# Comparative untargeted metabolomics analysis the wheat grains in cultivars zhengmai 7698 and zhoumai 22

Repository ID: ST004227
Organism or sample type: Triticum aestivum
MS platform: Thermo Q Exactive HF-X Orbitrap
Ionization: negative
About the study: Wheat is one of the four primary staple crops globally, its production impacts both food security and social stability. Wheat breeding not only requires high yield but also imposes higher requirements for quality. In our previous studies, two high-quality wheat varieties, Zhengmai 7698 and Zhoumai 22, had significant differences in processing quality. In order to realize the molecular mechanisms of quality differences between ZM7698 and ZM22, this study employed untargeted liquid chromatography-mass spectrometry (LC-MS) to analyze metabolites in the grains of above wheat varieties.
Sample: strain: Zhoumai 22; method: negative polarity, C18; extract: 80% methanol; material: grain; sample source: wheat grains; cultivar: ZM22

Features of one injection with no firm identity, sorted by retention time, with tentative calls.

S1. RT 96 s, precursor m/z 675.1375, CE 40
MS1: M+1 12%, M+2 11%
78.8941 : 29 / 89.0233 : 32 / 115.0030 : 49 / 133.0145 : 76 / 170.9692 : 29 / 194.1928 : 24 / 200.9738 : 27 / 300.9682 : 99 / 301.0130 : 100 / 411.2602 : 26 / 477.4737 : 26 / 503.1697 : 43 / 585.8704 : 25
Unknown.

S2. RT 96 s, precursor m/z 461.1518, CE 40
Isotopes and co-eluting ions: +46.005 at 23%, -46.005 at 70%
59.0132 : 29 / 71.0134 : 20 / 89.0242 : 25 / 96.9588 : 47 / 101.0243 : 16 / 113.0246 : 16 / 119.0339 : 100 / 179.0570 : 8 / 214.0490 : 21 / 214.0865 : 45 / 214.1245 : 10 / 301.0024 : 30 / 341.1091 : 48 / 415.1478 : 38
Best ion formula, uncertain: C16H29O15-. Confidence 0.74.
Peak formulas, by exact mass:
m/z 301.0024 C7H9O13-
m/z 119.0339 C4H7O4-
m/z 113.0246 C5H5O3-
m/z 101.0243 C4H5O3-
m/z 89.0242 C3H5O3-
m/z 71.0134 C3H3O2-
m/z 59.0132 C2H3O2-

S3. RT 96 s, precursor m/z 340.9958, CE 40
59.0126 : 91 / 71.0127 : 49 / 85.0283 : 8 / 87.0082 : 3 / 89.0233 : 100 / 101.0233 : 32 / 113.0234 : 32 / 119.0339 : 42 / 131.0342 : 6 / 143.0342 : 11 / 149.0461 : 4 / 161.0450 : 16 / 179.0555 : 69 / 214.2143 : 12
No annotation. The spectrum may be mixed.

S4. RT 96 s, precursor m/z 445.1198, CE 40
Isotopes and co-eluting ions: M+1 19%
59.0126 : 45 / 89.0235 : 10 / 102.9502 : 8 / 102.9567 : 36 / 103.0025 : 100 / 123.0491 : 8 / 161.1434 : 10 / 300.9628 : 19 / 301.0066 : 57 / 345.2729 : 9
Best ion formula, uncertain: C15H25O15-. This scan alone may not settle the call. Confidence 0.70.
Peak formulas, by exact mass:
m/z 103.0025 C3H3O4-
m/z 89.0235 C3H5O3-
m/z 59.0126 C2H3O2-

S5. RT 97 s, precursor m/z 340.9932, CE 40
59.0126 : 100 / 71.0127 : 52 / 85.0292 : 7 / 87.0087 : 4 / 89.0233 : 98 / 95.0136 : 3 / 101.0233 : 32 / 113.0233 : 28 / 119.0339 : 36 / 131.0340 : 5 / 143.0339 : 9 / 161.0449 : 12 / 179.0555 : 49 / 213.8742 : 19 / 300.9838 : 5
No confident match or formula. The spectrum may be mixed.

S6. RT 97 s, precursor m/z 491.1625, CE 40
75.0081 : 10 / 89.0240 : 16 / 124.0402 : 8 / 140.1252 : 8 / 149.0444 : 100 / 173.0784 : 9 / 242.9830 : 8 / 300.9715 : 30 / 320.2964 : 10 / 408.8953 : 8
Best ion formula, uncertain: C17H31O16-. This scan alone may not settle the call. Confidence 0.77.
Peak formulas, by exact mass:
m/z 149.0444 C5H9O5-
m/z 89.0240 C3H5O3-
m/z 75.0081 C2H3O3-

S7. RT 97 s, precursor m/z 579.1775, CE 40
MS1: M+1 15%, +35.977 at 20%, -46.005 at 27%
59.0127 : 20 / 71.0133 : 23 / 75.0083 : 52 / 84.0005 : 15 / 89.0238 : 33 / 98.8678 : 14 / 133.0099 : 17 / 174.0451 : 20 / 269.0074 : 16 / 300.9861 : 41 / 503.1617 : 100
Best ion formula, uncertain: C20H35O19-. This scan alone may not settle the call.

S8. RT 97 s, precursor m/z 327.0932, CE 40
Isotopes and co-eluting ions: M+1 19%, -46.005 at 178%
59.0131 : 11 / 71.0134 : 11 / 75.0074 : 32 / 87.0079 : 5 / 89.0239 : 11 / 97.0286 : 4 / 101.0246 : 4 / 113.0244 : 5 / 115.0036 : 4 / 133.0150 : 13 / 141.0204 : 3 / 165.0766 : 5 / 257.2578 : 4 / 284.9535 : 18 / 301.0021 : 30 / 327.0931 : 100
No confident match or formula.
